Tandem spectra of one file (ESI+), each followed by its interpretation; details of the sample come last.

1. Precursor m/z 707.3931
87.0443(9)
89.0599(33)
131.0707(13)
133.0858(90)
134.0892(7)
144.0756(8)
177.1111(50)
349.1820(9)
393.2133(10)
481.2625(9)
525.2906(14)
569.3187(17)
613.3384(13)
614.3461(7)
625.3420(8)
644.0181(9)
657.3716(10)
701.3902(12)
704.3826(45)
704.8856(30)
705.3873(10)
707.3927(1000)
Fragments with one fitting formula: 133.0858 C6H13O3+, 131.0707 C6H11O3+, 89.0599 C4H9O2+, 87.0443 C4H7O2+. Formula: undetermined. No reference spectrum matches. Observed at 254 s.

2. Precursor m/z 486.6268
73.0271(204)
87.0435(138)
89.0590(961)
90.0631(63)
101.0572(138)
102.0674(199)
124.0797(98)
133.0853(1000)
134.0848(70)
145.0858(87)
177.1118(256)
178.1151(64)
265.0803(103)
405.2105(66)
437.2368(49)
Fragments with one fitting formula: 145.0858 C7H13O3+, 89.0590 C4H9O2+, 87.0435 C4H7O2+. Formula: undetermined. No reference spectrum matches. Observed at 257 s.

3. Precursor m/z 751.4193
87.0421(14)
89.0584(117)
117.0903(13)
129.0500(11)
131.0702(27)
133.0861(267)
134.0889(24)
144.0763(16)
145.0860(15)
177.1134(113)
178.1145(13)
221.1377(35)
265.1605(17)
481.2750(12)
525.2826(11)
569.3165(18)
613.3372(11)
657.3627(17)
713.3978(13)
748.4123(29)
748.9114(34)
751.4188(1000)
Fragments with one fitting formula: 145.0860 C7H13O3+, 144.0763 C5H10N3O2+, 133.0861 C6H13O3+, 131.0702 C6H11O3+. Formula: undetermined. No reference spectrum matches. Observed at 258 s.

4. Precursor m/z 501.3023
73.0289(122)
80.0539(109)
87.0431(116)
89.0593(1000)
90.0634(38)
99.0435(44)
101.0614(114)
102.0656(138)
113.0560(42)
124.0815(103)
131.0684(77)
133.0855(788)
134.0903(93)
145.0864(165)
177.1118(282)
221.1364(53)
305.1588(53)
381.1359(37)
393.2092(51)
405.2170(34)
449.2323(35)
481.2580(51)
Fragments with one fitting formula: 133.0855 C6H13O3+, 102.0656 C3H8N3O+, 89.0593 C4H9O2+, 73.0289 C3H5O2+. Formula: undetermined. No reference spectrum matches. Observed at 259 s.

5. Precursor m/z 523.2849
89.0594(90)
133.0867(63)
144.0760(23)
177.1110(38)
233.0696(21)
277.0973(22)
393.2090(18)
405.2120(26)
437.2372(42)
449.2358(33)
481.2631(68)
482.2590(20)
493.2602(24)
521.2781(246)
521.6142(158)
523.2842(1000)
Fragments with one fitting formula: 144.0760 C5H10N3O2+, 89.0594 C4H9O2+. Formula: undetermined. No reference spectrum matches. Observed at 259 s.

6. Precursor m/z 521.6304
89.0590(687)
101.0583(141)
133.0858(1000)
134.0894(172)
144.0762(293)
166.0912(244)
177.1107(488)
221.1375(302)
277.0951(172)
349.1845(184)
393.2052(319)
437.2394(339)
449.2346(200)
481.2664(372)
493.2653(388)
Fragments with one fitting formula: 144.0762 C5H10N3O2+, 133.0858 C6H13O3+, 89.0590 C4H9O2+. Formula: undetermined. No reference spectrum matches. Observed at 259 s.

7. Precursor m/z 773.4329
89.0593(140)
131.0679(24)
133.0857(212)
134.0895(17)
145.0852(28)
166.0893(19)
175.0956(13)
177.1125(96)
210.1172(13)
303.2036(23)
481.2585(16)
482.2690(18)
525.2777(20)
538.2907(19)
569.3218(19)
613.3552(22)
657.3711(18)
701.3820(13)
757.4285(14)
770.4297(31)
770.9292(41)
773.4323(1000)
Fragments with one fitting formula: 133.0857 C6H13O3+, 89.0593 C4H9O2+. Formula: undetermined. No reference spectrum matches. Observed at 260 s.

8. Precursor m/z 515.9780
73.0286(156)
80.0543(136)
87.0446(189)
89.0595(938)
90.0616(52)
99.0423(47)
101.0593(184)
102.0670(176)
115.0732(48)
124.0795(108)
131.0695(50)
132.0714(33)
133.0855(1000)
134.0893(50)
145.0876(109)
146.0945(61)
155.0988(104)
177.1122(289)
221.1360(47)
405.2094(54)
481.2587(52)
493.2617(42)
Fragments with one fitting formula: 133.0855 C6H13O3+, 101.0593 C5H9O2+, 89.0595 C4H9O2+, 73.0286 C3H5O2+. Formula: undetermined. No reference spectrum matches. Observed at 260 s.

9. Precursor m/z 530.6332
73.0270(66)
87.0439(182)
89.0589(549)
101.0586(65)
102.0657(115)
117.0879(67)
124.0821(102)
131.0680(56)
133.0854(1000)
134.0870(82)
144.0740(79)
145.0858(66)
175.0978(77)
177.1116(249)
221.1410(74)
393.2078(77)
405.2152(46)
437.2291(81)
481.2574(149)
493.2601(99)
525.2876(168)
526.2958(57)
Fragments with one fitting formula: 145.0858 C7H13O3+, 133.0854 C6H13O3+, 102.0657 C3H8N3O+, 87.0439 C4H7O2+. Formula: undetermined. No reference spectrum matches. Observed at 261 s.

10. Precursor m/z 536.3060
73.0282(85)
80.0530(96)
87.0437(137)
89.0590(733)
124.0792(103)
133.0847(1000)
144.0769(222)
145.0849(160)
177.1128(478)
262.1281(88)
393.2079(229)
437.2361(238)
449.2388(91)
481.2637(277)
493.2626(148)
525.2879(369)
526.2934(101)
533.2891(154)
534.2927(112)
Tentative composition C23H47NNaO11+. This ion alone may not settle the call. Observed at 261 s.
Fragment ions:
- 493.2626 = C21H42NaO11+ loss of C2H5N
- 481.2637 = C22H41O11+ loss of CH6NNa
- 449.2388 = C21H37O10+ loss of C2H10NNaO
- 393.2079 = C16H34NaO9+ loss of C7H13NO2
- 262.1281 = C11H20NO6+
- 177.1128 = C8H17O4+
- 145.0849 = C7H13O3+
- 89.0590 = C4H9O2+
- 87.0437 = C4H7O2+
- 73.0282 = C3H5O2+

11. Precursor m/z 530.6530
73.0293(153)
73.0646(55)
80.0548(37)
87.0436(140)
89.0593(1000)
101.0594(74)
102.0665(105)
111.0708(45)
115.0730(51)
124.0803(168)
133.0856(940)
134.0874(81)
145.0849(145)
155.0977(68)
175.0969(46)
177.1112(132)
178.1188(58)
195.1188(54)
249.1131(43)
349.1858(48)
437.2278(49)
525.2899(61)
Fragments with one fitting formula: 133.0856 C6H13O3+, 101.0594 C5H9O2+, 89.0593 C4H9O2+, 87.0436 C4H7O2+, 73.0646 C4H9O+. Formula: undetermined. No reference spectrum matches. Observed at 262 s.

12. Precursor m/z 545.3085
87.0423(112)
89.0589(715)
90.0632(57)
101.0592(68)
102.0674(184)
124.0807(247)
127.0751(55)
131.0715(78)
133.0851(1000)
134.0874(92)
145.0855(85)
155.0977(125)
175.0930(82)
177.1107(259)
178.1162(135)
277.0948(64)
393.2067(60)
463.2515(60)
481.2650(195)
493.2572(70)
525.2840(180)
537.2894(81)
Fragments with one fitting formula: 145.0855 C7H13O3+, 127.0751 C7H11O2+. Formula: undetermined. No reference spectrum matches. Observed at 263 s.

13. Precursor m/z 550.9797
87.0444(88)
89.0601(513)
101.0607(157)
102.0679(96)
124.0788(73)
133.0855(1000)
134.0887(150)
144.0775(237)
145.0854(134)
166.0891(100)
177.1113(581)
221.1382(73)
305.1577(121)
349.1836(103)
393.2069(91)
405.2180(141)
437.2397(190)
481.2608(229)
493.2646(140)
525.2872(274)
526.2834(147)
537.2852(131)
Fragments with one fitting formula: 145.0854 C7H13O3+, 133.0855 C6H13O3+, 89.0601 C4H9O2+, 87.0444 C4H7O2+. Formula: undetermined. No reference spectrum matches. Observed at 263 s.

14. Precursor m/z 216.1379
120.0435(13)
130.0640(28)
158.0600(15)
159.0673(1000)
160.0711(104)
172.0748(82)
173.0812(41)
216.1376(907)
Tentatively Pseudane V, CCCCCc1cc(=O)c2ccccc2[nH]1 (C14H17NO, [M+H]+). Likely class: Quinolines and derivatives. Observed at 263 s.
Fragment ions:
- 216.1376 = C14H18NO+ (precursor)
- 172.0748 = C11H10NO+ loss of C3H8
- 159.0673 = C10H9NO+•
Possible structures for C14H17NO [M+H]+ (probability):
- Pseudane V, CCCCCc1cc(=O)c2ccccc2[nH]1, p=55%
- 2-isopentylquinoline-4-one, CC(C)CCc1cc(=O)c2ccccc2[nH]1, p=10%
- not listed, p=35%

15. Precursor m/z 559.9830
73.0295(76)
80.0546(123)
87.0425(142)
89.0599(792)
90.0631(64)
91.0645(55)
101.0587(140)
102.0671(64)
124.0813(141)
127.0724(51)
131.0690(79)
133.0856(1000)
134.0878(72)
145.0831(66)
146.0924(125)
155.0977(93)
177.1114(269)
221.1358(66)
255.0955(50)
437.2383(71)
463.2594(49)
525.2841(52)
Fragments with one fitting formula: 146.0924 C5H12N3O2+, 133.0856 C6H13O3+, 89.0599 C4H9O2+. Formula: undetermined. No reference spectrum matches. Observed at 265 s.

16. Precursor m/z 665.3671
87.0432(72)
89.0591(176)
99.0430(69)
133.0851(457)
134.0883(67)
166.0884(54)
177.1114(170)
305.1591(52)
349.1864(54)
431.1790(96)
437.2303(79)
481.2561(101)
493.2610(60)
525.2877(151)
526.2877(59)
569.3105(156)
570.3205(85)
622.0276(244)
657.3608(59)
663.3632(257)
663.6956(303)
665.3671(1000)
Fragments with one fitting formula: 89.0591 C4H9O2+. Formula: undetermined. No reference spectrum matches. Observed at 266 s.

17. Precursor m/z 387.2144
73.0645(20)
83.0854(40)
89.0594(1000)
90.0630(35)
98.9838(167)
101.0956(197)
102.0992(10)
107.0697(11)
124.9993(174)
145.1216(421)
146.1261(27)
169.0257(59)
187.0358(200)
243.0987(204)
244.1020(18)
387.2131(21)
Likely bis[2-(2-butoxyethoxy)ethyl] hydrogen phosphate, CCCCOCCOCCOP(=O)(O)OCCOCCOCCCC (C16H35O8P, [M+H]+). Likely class: Organic phosphoric acids and derivatives. Observed at 267 s.
Fragment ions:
- 387.2131 = C16H36O8P+ (precursor)
- 243.0987 = C8H20O6P+ (*OP(=O)(O)OCCOCCOCCCC)
- 187.0358 = C4H12O6P+
- 169.0257 = C4H10O5P+
- 145.1216 = C8H17O2+ (*CCOCCOCCCC)
- 124.9993 = C2H6O4P+
- 101.0956 = C6H13O+ (*CCOCCCC)
- 98.9838 = H4O4P+
- 89.0594 = C4H9O2+
Possible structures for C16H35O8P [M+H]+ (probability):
- bis[2-(2-butoxyethoxy)ethyl] hydrogen phosphate, CCCCOCCOCCOP(=O)(O)OCCOCCOCCCC, p=70%
- not listed, p=30%

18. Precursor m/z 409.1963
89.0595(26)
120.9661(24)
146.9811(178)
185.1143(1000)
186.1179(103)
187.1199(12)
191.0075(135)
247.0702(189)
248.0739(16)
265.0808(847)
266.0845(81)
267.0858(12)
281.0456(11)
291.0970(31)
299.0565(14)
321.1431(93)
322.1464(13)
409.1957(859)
Tentatively bis[2-(2-butoxyethoxy)ethyl] hydrogen phosphate, CCCCOCCOCCOP(=O)(O)OCCOCCOCCCC (C16H35O8P, [M+Na]+). Likely class: Organic phosphoric acids and derivatives. Observed at 267 s.
Fragment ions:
- 409.1957 = C16H35NaO8P+ (precursor)
- 321.1431 = C12H27NaO6P+ loss of C4H8O2
- 265.0808 = C8H19NaO6P+ loss of C8H16O2
- 247.0702 = C8H17NaO5P+ loss of C8H18O3
- 191.0075 = C4H9NaO5P+
- 185.1143 = C8H18NaO3+
- 146.9811 = C2H5NaO4P+
Possible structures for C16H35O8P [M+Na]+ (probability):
- bis[2-(2-butoxyethoxy)ethyl] hydrogen phosphate, CCCCOCCOCCOP(=O)(O)OCCOCCOCCCC, p=69%
- not listed, p=31%

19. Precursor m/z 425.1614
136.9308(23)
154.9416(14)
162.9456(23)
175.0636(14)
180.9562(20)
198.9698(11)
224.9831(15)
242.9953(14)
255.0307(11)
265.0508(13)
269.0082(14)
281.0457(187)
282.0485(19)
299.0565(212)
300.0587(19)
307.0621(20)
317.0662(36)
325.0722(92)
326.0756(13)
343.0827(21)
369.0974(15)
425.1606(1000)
Likely metal adduct ion. Observed at 267 s.

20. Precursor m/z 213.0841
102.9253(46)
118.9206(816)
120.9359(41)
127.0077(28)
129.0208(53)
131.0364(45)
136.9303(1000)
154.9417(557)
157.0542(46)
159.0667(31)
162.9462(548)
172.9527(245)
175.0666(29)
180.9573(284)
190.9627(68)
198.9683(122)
Likely inorganic or metal-containing ion. Observed at 268 s.

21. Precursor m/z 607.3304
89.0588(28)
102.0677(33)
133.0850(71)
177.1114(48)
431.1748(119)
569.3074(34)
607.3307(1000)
Tentatively C#CCOCCOCCOCCOCCOCCOCCOCCOCCOCCOCCOCCOCCO (C27H52O13, [M+Na]+). This scan alone may not settle the call. Observed at 270 s.
Fragment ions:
- 607.3307 = C27H52NaO13+ (precursor)
- 431.1748 = C16H31O13+ loss of C11H21Na
- 177.1114 = C8H17O4+
- 133.0850 = C6H13O3+
- 89.0588 = C4H9O2+
Possible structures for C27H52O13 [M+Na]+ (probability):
- C#CCOCCOCCOCCOCCOCCOCCOCCOCCOCCOCCOCCOCCO, p=60%
- not listed, p=40%

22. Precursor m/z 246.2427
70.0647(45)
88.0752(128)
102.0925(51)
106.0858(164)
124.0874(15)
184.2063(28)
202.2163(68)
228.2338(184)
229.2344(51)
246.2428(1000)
The ion is C14H32NO2+. Likely class: Fatty Acyls. Observed at 276 s.
Fragment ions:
- 246.2428 = C14H32NO2+ (precursor)
- 202.2163 = C12H28NO+ loss of C2H4O
- 184.2063 = C12H26N+ loss of C2H6O2

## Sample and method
Source given for the study: Marine Sediment
Acquired on: impact
Run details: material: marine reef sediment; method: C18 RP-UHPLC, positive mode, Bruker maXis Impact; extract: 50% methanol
Data set: SEED Sediment Samples Dec 2018
